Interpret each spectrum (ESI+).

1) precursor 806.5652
81.072 72
98.987 55
138.133 58
146.983 146
184.075 999
185.079 133
209.111 53
238.081 56
299.137 95
395.241 61
505.341 56
619.461 64
620.469 72 C33H67NO7P+ (loss of C13H14O)
625.513 72
749.467 79
802.900 53
804.544 55
806.557 133
What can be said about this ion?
Likely formula C46H80NO8P ([M+H]+, ion C46H81NO8P+). Likely class: Glycerophospholipids. RT = 441 s

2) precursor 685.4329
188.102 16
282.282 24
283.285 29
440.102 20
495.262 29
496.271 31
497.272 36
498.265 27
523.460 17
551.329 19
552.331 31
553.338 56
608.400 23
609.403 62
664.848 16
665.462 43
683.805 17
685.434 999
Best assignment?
Composition C42H63NaO4P+; not identified further. This ion alone may not settle the call. RT = 446 s

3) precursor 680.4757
115.072 107
270.283 66
439.149 85
439.207 176 C26H32O4P+
440.205 92
495.267 878 C30H40O4P+ (loss of C12H27N)
496.266 252 C29H39NO4P+ (loss of C13H28)
497.267 128
551.329 999 C34H48O4P+ (loss of C8H19N)
552.331 408
607.267 87
607.303 82
607.387 735 C38H56O4P+ (loss of C4H11N)
608.392 329
663.339 85
663.448 486
664.398 99
664.456 181 C41H63NO4P+ (loss of CH4)
What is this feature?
Best ion formula, uncertain: C42H67NO4P+. RT = 442 s

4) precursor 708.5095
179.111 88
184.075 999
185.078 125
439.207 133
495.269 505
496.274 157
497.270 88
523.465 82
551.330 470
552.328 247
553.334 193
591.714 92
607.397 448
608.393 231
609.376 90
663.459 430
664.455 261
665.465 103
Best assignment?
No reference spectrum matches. No formula scored well. RT = 445 s

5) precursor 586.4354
82.065 80 C5H8N+
194.017 78
264.273 92
306.129 99
362.192 178 C20H29NO3P+
418.156 86
418.250 598 C24H37NO3P+ (loss of C12H24)
419.257 157
458.475 82
474.312 999 C28H45NO3P+ (loss of C8H16)
475.314 380
476.310 132
523.529 143
523.561 80
530.374 271 C32H53NO3P+ (loss of C4H8)
546.536 78
558.004 105
586.441 84 C36H61NO3P+ precursor
Annotation?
Likely formula C36H60NO3P ([M+H]+, ion C36H61NO3P+). RT = 436 s.
Structure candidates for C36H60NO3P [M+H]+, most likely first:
  CCCCN(CCCC)P(=O)(Oc1ccc(C(C)(C)C)cc1C(C)(C)C)Oc1ccc(C(C)(C)C)cc1C(C)(C)C (in silico): 0.11
  CC(C)(C)c1cc(C(C)(C)C)c(OP(N)(=O)Oc2c(C(C)(C)C)cc(C(C)(C)C)cc2C(C)(C)C)c(C(C)(C)C)c1 (in silico): 0.03
  not listed: 0.86

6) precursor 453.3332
109.104 50
187.037 999 C9H8NaO3+
188.040 193
189.043 33
205.017 47
205.051 170
323.192 46
373.151 47
453.332 53 C28H46NaO3+ precursor
Identity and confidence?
Best ion formula, uncertain: C28H46NaO3+. This ion alone may not settle the call. RT = 463 s

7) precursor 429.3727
109.100 180 C8H13+
137.098 139 C9H13O+
149.099 214
163.113 168 C11H15O+
165.093 999 C10H13O2+
166.094 178
167.100 130
177.092 159 C11H13O2+
177.130 127
179.109 144
188.083 156
191.108 170 C12H15O2+
201.127 127 C14H17O+
205.126 331
219.138 151 C14H19O2+
233.148 125
275.198 125
429.371 238 C29H49O2+ precursor
What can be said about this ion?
Best ion formula, uncertain: C29H49O2+. RT = 429 s

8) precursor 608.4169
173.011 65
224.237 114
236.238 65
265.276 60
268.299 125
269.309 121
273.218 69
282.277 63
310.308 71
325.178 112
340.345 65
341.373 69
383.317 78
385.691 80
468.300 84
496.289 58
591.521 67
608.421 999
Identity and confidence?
Best ion formula, uncertain: C36H60NNaO3P+. This ion alone may not settle the call. RT = 434 s

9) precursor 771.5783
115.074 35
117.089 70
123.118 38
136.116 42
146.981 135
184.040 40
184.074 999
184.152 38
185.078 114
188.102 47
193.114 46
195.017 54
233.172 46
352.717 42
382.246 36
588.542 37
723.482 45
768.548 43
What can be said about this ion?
Best ion formula, uncertain: C43H81NO8P+. RT = 428 s

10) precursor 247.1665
80.049 94 C5H6N+ (loss of C7H13N5)
83.060 87 C4H7N2+ (loss of C8H12N4)
84.061 69
107.063 96
124.087 999 C6H10N3+ (loss of C6H9N3)
124.112 71 C8H14N+ (loss of C4H5N5)
125.087 94
148.087 651 C8H10N3+ (loss of C4H9N3)
149.089 54
165.115 185 C8H13N4+ (loss of C4H6N2)
166.107 58
188.114 71
189.110 71
202.090 78
Best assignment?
Best ion formula, uncertain: C12H19N6+. RT = 482 s

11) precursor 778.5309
86.097 65 C5H12N+
146.983 316 C4H4O4P+
164.992 58
184.074 999
185.078 42
239.242 53
265.258 68
441.231 43
467.253 52
573.492 63 C37H65O4+
574.480 50
577.513 179
595.460 115
596.473 62
597.490 53
599.505 144 C39H67O4+ (loss of C5H10NO4P)
719.461 97 C41H68O8P+ (loss of C3H9N)
723.494 289 C41H72O8P+ (loss of C3H5N)
Identity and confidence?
Likely formula C44H76NO8P ([M+H]+, ion C44H77NO8P+). Likely class: Glycerophospholipids. RT = 439 s

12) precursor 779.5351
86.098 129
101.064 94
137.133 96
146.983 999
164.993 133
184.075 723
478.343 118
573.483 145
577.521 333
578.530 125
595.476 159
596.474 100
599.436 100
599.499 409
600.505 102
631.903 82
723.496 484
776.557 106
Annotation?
Tentatively the lipid PC 36:6 (C44H76NO8P, [M+H]+). The selected precursor is its M+1 isotope peak. RT = 469 s

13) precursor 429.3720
133.101 123 C10H13+
137.059 164 C8H9O2+
137.096 268 C9H13O+
139.077 120
149.096 175 C10H13O+
151.075 153 C9H11O2+
161.062 139
163.114 252
165.058 228
165.092 999 C10H13O2+
167.072 626
175.109 118
177.093 221
178.096 159
179.104 150
189.090 146 C12H13O2+
191.107 552 C12H15O2+
207.105 140
Which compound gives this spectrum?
Best ion formula, uncertain: C29H49O2+. RT = 462 s

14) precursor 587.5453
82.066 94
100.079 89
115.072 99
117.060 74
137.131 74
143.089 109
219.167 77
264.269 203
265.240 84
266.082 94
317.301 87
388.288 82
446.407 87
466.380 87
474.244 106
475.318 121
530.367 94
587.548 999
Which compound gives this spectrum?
Best ion formula, uncertain: C36H72N2NaO2+. This ion alone may not settle the call. RT = 442 s

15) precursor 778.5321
86.099 139
125.001 123 C2H6O4P+
146.982 955
148.985 93
184.073 999 C5H15NO4P+
185.076 75
441.234 77
467.251 75
573.487 143 C37H65O4+
577.514 304
595.468 187
596.481 115
599.500 242
719.457 156
720.459 81 C40H67NO8P+ (loss of C4H10)
723.489 365
773.516 77
778.537 165 C44H77NO8P+ precursor
What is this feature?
Tentatively the lipid PC 36:6 (C44H76NO8P, [M+H]+). RT = 474 s

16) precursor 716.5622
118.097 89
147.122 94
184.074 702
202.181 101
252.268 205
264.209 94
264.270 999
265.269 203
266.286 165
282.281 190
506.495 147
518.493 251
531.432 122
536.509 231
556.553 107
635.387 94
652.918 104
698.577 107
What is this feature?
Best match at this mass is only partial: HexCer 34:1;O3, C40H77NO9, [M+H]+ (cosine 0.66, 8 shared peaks). No formula scored well. By mass alone: 118.097 C4H12N3O+. RT = 447 s

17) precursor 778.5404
81.070 112 C6H9+
86.094 176
146.982 899
164.991 158
184.074 999
454.289 99 C21H45NO7P+
467.258 99 C25H40O6P+
577.522 349 C37H69O4+
581.356 110 C32H54O7P+ (loss of C12H23NO)
595.465 240
596.478 117
599.501 370
719.454 181
722.480 112 C40H69NO8P+ (loss of C4H8)
723.490 456
724.494 110
725.837 115
776.517 105
Best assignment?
[M+H]+ of PC 36:6, C44H76NO8P. A better scan would help confirm this. RT = 471 s

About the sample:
Organism or sample type: Mus musculus
Acquired on: impact
Study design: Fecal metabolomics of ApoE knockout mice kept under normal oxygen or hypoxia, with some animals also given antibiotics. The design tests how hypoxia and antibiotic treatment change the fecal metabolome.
Genotype: ApoE knockout
Material: feces
Data set: ApoE-Knockout Mice Hypoxia Antibiotics
Tags: Fecal, Mouse, Hypoxia
